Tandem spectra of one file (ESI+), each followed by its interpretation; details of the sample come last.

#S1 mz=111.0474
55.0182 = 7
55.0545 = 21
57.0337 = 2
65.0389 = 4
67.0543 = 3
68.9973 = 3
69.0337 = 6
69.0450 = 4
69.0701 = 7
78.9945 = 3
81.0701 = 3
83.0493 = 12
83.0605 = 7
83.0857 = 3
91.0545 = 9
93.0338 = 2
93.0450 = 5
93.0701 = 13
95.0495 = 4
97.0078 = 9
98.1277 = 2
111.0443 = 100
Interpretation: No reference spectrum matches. Formula: undetermined. RT 14 s.

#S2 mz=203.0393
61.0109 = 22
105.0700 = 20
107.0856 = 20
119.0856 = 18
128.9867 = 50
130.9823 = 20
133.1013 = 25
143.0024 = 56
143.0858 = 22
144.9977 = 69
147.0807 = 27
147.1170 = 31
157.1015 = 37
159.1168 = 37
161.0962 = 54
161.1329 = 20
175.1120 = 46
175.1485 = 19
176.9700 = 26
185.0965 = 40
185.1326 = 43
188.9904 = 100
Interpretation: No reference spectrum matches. Formula: undetermined. Low-mass fragments fit 107.0856 C8H11+, 105.0700 C8H9+. RT 25 s.

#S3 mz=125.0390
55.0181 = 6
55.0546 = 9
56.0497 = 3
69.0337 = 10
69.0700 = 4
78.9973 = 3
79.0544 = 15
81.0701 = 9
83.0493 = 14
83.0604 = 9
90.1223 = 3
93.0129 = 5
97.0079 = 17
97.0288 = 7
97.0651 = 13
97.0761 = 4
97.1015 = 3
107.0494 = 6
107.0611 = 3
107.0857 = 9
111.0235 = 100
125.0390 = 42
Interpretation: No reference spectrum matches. Formula: undetermined. Precursor loses C2H4 to 97.0079. RT 20 s.

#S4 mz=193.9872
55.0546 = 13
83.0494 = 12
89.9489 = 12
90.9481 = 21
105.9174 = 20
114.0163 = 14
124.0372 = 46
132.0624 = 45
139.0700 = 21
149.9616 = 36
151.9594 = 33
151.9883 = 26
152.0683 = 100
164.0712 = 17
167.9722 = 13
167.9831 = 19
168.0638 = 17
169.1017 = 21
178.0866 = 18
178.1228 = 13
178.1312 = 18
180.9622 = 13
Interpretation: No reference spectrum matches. Formula: undetermined. RT 16 s.

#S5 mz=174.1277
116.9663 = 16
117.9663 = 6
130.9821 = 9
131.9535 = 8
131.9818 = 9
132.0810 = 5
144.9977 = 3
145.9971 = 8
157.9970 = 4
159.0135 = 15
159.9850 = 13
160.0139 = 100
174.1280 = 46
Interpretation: Tentative composition C12H16N+. Another ion of the same compound would help confirm this. Much of the strong signal is not assigned to this ion. RT 22 s.

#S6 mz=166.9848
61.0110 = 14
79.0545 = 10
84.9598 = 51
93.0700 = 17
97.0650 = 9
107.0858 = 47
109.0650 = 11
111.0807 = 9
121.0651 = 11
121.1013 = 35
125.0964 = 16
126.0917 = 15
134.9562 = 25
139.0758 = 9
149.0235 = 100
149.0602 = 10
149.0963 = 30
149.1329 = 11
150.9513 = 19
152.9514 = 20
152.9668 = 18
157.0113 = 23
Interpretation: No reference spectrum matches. Formula: undetermined. RT 25 s.

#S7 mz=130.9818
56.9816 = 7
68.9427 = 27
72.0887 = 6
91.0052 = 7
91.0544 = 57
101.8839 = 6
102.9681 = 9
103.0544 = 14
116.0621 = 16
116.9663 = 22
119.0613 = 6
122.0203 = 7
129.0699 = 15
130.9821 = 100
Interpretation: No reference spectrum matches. Formula: undetermined. Precursor loses C2H2O3 to 56.9816. RT 15 s.

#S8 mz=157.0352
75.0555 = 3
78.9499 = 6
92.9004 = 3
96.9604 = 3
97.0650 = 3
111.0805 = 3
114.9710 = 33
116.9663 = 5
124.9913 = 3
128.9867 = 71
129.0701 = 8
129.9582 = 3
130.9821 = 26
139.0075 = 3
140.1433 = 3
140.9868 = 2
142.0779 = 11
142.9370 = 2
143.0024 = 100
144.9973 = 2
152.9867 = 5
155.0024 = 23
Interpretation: Tentative composition C4H13O2S2+. Another ion of the same compound would help confirm this. RT 19 s.

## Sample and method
Mass spectrometer: Q Exactive HF
Sample: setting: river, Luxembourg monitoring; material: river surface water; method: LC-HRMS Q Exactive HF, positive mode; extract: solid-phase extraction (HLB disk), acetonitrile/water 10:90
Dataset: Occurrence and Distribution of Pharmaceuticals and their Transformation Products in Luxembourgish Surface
